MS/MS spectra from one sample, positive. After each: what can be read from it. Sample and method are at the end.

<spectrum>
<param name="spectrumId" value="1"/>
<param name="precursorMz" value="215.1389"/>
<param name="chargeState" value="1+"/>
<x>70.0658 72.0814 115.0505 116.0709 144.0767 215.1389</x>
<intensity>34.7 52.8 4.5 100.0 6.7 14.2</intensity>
<ann>"C4H8N+" "C4H10N+" "C4H7N2O2+" "C5H10NO2+ (loss of C5H9NO)" "" "C10H19N2O3+ precursor"</ann>
</spectrum>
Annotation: [M+H]+ of C10H18N2O3; probably Valylproline, CC(C)C(N)C(=O)N1CCCC1C(=O)O or a near isomer. Class: Carboxylic acids and derivatives. Eluted at 3.8 min.
Chance of each structure for C10H18N2O3 [M+H]+: Valylproline, CC(C)C(N)C(=O)N1CCCC1C(=O)O 0.76; something else 0.24

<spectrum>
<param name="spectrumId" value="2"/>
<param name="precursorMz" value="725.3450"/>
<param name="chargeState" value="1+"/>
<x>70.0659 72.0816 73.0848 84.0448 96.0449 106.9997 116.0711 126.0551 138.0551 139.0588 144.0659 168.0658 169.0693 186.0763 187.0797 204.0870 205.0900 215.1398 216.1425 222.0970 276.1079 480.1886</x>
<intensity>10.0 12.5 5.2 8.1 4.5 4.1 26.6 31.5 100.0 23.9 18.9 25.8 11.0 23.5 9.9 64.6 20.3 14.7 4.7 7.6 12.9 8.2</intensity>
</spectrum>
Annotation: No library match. No formula scored well. Fragments with one fitting formula: 168.0658 C8H10NO3+, 144.0659 C6H10NO3+, 138.0551 C7H8NO2+, 126.0551 C6H8NO2+, 116.0711 C5H10NO2+, 84.0448 C4H6NO+. Eluted at 3.8 min.

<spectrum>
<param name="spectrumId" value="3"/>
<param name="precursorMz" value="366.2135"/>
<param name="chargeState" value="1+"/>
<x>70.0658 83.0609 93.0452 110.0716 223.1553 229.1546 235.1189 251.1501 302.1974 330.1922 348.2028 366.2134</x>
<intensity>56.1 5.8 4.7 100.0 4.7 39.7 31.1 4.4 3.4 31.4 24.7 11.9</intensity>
<ann>"C4H8N+" "C4H7N2+" "C5H5N2+" "C5H8N3+" "C11H19N4O+" "C11H21N2O3+" "C11H15N4O2+" "C12H19N4O2+" "" "C17H24N5O2+ (loss of 2 H2O)" "C17H26N5O3+ (loss of H2O)" "C17H28N5O4+ precursor"</ann>
</spectrum>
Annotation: Ion C17H28N5O4+, likely [M+H]+ of C17H27N5O4; structure open. Eluted at 3.6 min.
Chance of each structure for C17H27N5O4 [M+H]+: CC(C)CC(NC(=O)C1CCCN1C(=O)C(N)Cc1cnc[nH]1)C(=O)O 0.28; CCC(C)C(NC(=O)C1CCCN1C(=O)C(N)Cc1cnc[nH]1)C(=O)O 0.17; something else 0.55

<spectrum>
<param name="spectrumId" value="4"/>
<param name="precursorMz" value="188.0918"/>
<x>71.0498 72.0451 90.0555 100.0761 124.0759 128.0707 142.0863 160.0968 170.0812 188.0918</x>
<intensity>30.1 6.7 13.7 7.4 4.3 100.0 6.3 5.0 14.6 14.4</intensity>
<ann>"C4H7O+" "C3H6NO+" "C3H8NO2+ (loss of C5H6O2)" "C5H10NO+ (loss of C3H4O3)" "C7H10NO+ (loss of CH2O2 + H2O)" "C6H10NO2+ (loss of C2H4O2)" "C7H12NO2+ (loss of CH2O2)" "C7H14NO3+ (loss of CO)" "C8H12NO3+ (loss of H2O)" "C8H14NO4+ precursor"</ann>
</spectrum>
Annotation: Ion C8H14NO4+, likely [M+H]+ of C8H13NO4; structure open. Eluted at 3.5 min.

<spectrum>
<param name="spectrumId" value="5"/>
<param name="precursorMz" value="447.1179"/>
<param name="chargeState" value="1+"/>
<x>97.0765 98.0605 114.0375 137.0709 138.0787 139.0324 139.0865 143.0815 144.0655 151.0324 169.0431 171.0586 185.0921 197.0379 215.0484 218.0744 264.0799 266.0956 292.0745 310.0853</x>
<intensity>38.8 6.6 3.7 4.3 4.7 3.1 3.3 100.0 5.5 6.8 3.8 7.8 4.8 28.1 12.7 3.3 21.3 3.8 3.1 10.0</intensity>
<ann>"C5H9N2+" "C5H8NO+" "" "C7H9N2O+" "" "" "" "C6H11N2O2+" "C6H10NO3+" "C7H7N2S+" "" "C7H11N2OS+" "C8H13N2O3+" "" "C8H11N2O3S+" "" "C12H14N3O2S+" "" "" "C13H16N3O4S+"</ann>
</spectrum>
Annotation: [M+H]+ of C16H22N4O9S; best candidate, uncertain: Cephamycin C, COC1(NC(=O)CCCC(N)C(=O)O)C(=O)N2C(C(=O)O)=C(COC(N)=O)CSC21. Eluted at 3.9 min.
Chance of each structure for C16H22N4O9S [M+H]+: Cephamycin C, COC1(NC(=O)CCCC(N)C(=O)O)C(=O)N2C(C(=O)O)=C(COC(N)=O)CSC21 0.69; something else 0.31

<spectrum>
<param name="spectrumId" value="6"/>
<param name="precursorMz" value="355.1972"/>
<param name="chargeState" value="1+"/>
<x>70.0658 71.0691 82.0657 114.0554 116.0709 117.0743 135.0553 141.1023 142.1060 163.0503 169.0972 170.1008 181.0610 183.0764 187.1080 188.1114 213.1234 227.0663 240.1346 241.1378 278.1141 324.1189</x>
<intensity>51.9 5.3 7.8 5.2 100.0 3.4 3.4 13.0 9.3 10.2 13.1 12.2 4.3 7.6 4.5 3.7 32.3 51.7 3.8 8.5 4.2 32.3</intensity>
<ann>"C4H8N+" "" "C5H8N+" "C5H8NO2+" "C5H10NO2+" "" "" "C7H13N2O+" "" "C8H7N2O2+" "C8H13N2O2+" "" "C8H9N2O3+" "C8H11N2O3+" "C8H15N2O3+" "" "C10H17N2O3+" "C9H11N2O5+" "" "" "C13H16N3O4+ (loss of C3H11NO)" ""</ann>
</spectrum>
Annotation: Tentatively Ala-Ala-Pro-Pro, CC(N)C(=O)NC(C)C(=O)N1CCCC1C(=O)N1CCCC1C(=O)O or a related isomer (C16H26N4O5, [M+H]+). Class: Polypeptides. Eluted at 3.7 min.
Chance of each structure for C16H26N4O5 [M+H]+: Ala-Ala-Pro-Pro, CC(N)C(=O)NC(C)C(=O)N1CCCC1C(=O)N1CCCC1C(=O)O 0.20; CC(N)C(=O)N1CCCC1C(=O)NC(C)C(=O)N1CCCC1C(=O)O 0.09; something else 0.71

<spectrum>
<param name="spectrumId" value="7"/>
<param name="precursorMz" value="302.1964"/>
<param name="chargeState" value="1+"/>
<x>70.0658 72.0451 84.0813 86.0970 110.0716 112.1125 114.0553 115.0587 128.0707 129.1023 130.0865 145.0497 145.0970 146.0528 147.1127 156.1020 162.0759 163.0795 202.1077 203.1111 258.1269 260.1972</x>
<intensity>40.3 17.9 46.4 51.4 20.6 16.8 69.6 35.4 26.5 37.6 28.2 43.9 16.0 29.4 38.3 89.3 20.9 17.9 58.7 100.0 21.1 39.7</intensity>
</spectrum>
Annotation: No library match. No formula scored well. Fragments with one fitting formula: 156.1020 C8H14NO2+, 145.0497 C6H9O4+, 130.0865 C6H12NO2+, 129.1023 C6H13N2O+, 128.0707 C6H10NO2+, 114.0553 C5H8NO2+, 112.1125 C7H14N+, 110.0716 C5H8N3+, 86.0970 C5H12N+, 84.0813 C5H10N+. Eluted at 3.6 min.

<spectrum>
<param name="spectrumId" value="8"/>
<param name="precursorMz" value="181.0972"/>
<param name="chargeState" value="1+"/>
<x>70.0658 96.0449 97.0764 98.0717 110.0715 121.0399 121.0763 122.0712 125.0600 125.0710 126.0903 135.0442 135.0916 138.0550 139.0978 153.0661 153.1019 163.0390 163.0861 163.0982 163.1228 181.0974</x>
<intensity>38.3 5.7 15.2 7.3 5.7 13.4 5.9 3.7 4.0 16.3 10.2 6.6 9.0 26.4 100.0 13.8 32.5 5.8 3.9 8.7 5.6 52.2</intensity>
<ann>"C4H8N+" "C5H6NO+ (loss of C4H7NO)" "C5H9N2+ (loss of C4H4O2)" "" "" "C6H5N2O+ (loss of C3H8O)" "C7H9N2+ (loss of C2H4O2)" "" "" "C6H9N2O+ (loss of C3H4O)" "" "C8H7O2+ (loss of CH6N2)" "C8H11N2+ (loss of CH2O2)" "C7H8NO2+ (loss of C2H5N)" "" "C7H9N2O2+ (loss of C2H4)" "C8H13N2O+ (loss of CO)" "" "" "" "" "C9H13N2O2+ precursor"</ann>
</spectrum>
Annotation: Composition C9H13N2O2+; not identified further. Eluted at 3.8 min.

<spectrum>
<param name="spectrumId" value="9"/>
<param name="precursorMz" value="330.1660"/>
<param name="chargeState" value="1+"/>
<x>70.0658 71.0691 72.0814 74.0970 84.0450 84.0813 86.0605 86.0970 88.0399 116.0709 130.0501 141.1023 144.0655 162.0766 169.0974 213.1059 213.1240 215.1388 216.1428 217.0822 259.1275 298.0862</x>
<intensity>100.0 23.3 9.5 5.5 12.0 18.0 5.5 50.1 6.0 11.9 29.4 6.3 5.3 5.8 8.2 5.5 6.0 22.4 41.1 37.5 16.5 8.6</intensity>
<ann>"C4H8N+" "" "C4H10N+" "C4H12N+" "C4H6NO+" "C5H10N+" "C4H8NO+" "C5H12N+" "C3H6NO2+" "C5H10NO2+" "C5H8NO3+" "C7H13N2O+" "C6H10NO3+" "C6H12NO4+" "C8H13N2O2+" "" "C10H17N2O3+" "C10H19N2O3+" "" "C8H13N2O5+" "" ""</ann>
</spectrum>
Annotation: Tentative composition C14H24N3O6+. This ion alone may not settle the call. Eluted at 3.6 min.

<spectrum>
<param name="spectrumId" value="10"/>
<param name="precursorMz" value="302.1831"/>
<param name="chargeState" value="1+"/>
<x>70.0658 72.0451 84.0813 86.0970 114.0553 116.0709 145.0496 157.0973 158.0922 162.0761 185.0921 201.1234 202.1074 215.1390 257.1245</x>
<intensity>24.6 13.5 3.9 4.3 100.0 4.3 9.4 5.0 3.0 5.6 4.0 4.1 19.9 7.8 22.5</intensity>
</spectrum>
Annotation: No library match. No formula scored well. Neutral losses: C2H7N to 257.1245. Fragments with one fitting formula: 157.0973 C7H13N2O2+, 114.0553 C5H8NO2+. Eluted at 3.5 min.

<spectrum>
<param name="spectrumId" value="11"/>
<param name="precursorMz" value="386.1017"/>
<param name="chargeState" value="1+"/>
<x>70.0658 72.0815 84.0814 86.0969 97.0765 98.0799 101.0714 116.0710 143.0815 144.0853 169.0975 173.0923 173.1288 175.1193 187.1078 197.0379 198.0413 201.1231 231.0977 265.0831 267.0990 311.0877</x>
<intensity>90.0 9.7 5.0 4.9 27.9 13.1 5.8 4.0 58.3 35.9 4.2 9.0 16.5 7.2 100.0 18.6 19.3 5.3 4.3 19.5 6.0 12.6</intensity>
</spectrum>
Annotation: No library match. No formula scored well. Fragments with one fitting formula: 173.1288 C8H17N2O2+, 173.0923 C7H13N2O3+, 143.0815 C6H11N2O2+, 101.0714 C4H9N2O+, 97.0765 C5H9N2+. Eluted at 3.9 min.

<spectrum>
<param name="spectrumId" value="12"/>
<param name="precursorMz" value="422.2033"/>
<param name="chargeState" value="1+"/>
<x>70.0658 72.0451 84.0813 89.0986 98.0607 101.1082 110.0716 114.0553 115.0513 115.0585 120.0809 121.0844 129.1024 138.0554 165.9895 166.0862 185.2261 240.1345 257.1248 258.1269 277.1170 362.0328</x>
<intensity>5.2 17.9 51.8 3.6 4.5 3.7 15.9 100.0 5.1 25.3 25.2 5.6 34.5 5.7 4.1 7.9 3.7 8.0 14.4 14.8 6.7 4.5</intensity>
<ann>"C4H8N+" "C3H6NO+" "C5H10N+" "" "C5H8NO+" "" "C5H8N3+" "C5H8NO2+" "C4H7N2O2+" "" "C8H10N+" "" "C6H13N2O+" "C7H8NO2+" "" "C9H12NO2+" "" "C11H18N3O3+" "C10H17N4O4+" "" "" ""</ann>
</spectrum>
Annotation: Tentative composition C19H28N5O6+. The call may need more than this one scan. Eluted at 3.8 min.

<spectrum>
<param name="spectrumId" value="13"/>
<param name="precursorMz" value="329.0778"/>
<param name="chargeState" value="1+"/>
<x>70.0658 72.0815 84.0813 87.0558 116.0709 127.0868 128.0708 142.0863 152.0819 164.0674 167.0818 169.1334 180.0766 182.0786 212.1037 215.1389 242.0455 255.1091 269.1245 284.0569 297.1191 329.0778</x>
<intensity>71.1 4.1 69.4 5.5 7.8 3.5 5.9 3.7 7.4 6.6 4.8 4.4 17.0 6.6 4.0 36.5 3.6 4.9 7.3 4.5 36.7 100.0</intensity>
<ann>"C4H8N+" "C4H10N+" "C5H10N+" "C3H7N2O+" "C5H10NO2+" "C6H11N2O+" "C6H10NO2+" "C7H12NO2+" "" "C7H11NNaO2+" "C8H11N2O2+" "C9H17N2O+" "" "C7H13NNaO3+" "" "" "C8H13NNaO4S+ (loss of C3H5NO2)" "" "" "C10H15NNaO5S+ (loss of CH3NO)" "" "C11H18N2NaO6S+ precursor"</ann>
</spectrum>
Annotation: Ion C11H18N2NaO6S+, likely [M+Na]+ of C11H18N2O6S; structure open. Class: Carboxylic acids and derivatives. This ion alone may not settle the call. Eluted at 3.9 min.

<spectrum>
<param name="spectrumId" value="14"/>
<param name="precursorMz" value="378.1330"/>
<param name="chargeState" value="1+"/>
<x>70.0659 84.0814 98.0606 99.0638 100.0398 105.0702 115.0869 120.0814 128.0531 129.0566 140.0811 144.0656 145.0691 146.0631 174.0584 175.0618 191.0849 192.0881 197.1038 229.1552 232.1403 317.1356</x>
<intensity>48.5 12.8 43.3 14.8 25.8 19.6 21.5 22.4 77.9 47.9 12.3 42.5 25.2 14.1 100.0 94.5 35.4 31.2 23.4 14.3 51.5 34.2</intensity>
<ann>"C4H8N+" "C5H10N+" "C5H8NO+" "" "C4H6NO2+" "C8H9+" "C5H11N2O+" "C8H10N+" "C6H10NS+" "C9H7N+•" "C6H10N3O+" "C6H10NO3+" "C7H13OS+" "C6H12NOS+" "C7H12NO2S+" "" "C7H15N2O2S+" "" "" "C11H21N2O3+" "" "C13H21N2O7+ (loss of CH3NS)"</ann>
</spectrum>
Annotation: Tentative composition C14H24N3O7S+. Eluted at 3.6 min.

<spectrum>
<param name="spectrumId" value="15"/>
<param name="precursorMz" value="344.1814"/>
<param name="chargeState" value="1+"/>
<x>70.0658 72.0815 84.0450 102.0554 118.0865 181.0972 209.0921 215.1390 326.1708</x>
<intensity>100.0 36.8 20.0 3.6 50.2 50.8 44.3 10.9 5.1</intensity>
<ann>"C4H8N+" "C4H10N+" "C4H6NO+" "" "C5H12NO2+" "C9H13N2O2+" "C10H13N2O3+" "C10H19N2O3+" "C15H24N3O5+ (loss of H2O)"</ann>
</spectrum>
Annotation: Tentatively Glu-Val-Pro, CC(C)C(NC(=O)C(N)CCC(=O)O)C(=O)N1CCCC1C(=O)O or a related isomer (C15H25N3O6, [M+H]+). Eluted at 3.8 min.
Chance of each structure for C15H25N3O6 [M+H]+: Glu-Pro-Val, CC(C)C(NC(=O)C1CCCN1C(=O)C(N)CCC(=O)O)C(=O)O 0.25; Glu-Val-Pro, CC(C)C(NC(=O)C(N)CCC(=O)O)C(=O)N1CCCC1C(=O)O 0.12; something else 0.63

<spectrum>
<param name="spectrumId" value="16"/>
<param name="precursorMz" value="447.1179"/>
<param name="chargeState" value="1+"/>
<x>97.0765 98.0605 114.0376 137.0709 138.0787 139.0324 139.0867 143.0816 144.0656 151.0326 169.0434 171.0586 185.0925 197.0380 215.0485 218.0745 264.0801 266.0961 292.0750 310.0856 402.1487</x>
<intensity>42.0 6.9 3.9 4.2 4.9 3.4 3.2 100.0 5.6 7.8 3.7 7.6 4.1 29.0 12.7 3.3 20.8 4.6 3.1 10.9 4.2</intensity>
<ann>"C5H9N2+" "C5H8NO+" "" "C7H9N2O+" "" "" "" "C6H11N2O2+" "C6H10NO3+" "C7H7N2S+" "" "C7H11N2OS+" "C8H13N2O3+" "" "" "" "C12H14N3O2S+" "C12H16N3O2S+" "" "C13H16N3O4S+" ""</ann>
</spectrum>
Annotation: [M+H]+ of C16H22N4O9S; best candidate, uncertain: Cephamycin C, COC1(NC(=O)CCCC(N)C(=O)O)C(=O)N2C(C(=O)O)=C(COC(N)=O)CSC21. Eluted at 3.5 min.
Chance of each structure for C16H22N4O9S [M+H]+: Cephamycin C, COC1(NC(=O)CCCC(N)C(=O)O)C(=O)N2C(C(=O)O)=C(COC(N)=O)CSC21 0.69; something else 0.31

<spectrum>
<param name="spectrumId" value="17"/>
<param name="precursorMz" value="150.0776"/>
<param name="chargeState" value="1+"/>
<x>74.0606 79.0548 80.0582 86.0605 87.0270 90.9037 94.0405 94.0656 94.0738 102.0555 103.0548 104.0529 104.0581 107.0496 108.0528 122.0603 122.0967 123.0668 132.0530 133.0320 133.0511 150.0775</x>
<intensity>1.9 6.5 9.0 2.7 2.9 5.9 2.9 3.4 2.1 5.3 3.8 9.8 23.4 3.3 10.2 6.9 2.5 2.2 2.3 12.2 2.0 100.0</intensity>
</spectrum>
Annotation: Ion C6H8N5+, likely [M+H]+ of C6H7N5; structure open. Eluted at 3.6 min.

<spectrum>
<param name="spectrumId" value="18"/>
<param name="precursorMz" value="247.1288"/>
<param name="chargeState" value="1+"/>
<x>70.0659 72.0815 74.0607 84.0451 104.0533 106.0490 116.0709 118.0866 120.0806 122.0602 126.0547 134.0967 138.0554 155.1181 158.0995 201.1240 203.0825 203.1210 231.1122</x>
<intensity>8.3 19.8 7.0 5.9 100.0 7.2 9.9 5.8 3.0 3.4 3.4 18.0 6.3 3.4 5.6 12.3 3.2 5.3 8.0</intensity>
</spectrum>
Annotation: Tentative composition C10H19N2O5+. Much of the strong signal is not assigned to this ion. Eluted at 3.8 min.

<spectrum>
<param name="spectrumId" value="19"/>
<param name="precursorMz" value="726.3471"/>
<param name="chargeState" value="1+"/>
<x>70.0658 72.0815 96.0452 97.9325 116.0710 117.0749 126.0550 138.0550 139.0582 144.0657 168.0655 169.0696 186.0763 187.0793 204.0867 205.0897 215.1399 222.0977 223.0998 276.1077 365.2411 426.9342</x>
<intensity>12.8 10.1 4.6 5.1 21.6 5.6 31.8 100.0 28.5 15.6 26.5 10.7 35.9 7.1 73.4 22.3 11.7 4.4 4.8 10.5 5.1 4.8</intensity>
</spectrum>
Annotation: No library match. No formula scored well. Fragments with one fitting formula: 168.0655 C8H10NO3+, 144.0657 C6H10NO3+, 138.0550 C7H8NO2+, 126.0550 C6H8NO2+, 116.0710 C5H10NO2+. Eluted at 3.7 min.

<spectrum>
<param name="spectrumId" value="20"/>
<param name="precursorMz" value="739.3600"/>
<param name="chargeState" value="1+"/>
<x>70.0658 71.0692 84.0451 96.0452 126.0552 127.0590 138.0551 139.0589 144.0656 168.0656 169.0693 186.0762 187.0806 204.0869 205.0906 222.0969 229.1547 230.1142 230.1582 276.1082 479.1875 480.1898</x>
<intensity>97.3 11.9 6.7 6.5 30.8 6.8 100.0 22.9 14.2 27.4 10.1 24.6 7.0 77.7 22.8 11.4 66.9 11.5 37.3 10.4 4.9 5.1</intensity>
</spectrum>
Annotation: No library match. No formula scored well. Fragments with one fitting formula: 168.0656 C8H10NO3+, 144.0656 C6H10NO3+, 138.0551 C7H8NO2+, 126.0552 C6H8NO2+. Eluted at 3.6 min.

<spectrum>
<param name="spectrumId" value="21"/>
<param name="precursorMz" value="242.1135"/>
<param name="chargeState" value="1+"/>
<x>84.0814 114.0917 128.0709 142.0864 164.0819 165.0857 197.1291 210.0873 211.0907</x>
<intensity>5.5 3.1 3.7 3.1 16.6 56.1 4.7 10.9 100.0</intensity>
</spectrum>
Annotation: Composition C10H16N3O4+; not identified further. A better scan would help confirm this. Much of the strong signal is not assigned to this ion. Eluted at 3.6 min.

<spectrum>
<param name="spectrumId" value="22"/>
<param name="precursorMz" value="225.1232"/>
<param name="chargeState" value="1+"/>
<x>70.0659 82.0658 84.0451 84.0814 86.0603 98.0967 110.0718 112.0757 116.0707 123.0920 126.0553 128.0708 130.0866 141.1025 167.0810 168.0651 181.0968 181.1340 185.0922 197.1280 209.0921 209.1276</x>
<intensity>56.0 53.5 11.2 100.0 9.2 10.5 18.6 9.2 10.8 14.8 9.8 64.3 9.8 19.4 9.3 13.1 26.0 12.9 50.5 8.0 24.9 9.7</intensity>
<ann>"C4H8N+" "C5H8N+" "C4H6NO+" "C5H10N+" "C4H8NO+" "C6H12N+" "" "C6H10NO+" "C5H10NO2+" "C7H11N2+" "C6H8NO2+ (loss of C5H9NO)" "C6H10NO2+ (loss of C5H7NO)" "C6H12NO2+ (loss of C5H5NO)" "C7H13N2O+ (loss of C4H4O2)" "C8H11N2O2+ (loss of C3H6O)" "C8H10NO3+ (loss of C3H7N)" "C9H13N2O2+ (loss of C2H4O)" "C10H17N2O+ (loss of CO2)" "C8H13N2O3+ (loss of C3H4)" "C10H17N2O2+ (loss of CO)" "C10H13N2O3+ (loss of CH4)" ""</ann>
</spectrum>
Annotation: Ion C11H17N2O3+, likely [M+H]+ of C11H16N2O3; structure open. Eluted at 3.5 min.

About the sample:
Species: Streptomyces clavuligerus
Genotype: wild type
Strain: ATCC 27064
Project: Streptomyces clavuligerus Lab
